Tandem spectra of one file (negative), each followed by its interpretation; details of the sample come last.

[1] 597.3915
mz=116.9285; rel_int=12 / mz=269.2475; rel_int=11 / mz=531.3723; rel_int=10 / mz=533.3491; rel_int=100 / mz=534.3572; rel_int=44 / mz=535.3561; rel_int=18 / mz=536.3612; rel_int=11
Tentative formulas, best first: C35H53N2O6-, score 0.32. Observed at 625 s.

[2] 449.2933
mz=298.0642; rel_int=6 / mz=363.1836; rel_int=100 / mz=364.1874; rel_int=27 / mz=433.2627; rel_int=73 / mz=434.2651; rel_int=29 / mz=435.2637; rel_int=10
Tentative formulas, best first: C27H37N4O2-, score 0.19. Observed at 660 s.

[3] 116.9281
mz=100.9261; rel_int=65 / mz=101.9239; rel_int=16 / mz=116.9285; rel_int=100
Likely inorganic or metal-containing ion. Observed at 694 s.

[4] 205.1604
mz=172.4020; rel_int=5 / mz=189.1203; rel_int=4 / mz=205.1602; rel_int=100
Composition C14H21O-; not identified further. A better scan would help confirm this. Observed at 878 s.

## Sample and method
Sample origin: Asparagopsis taxiformis
Instrument: Bruker timsTOF
Preparation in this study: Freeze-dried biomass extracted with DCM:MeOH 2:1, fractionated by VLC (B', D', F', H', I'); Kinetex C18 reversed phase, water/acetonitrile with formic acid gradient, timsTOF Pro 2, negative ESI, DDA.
Material: gametophyte thalli
Time: Fall
Sampling year: 2021
Sample: temp: 27; month: 10
Dataset: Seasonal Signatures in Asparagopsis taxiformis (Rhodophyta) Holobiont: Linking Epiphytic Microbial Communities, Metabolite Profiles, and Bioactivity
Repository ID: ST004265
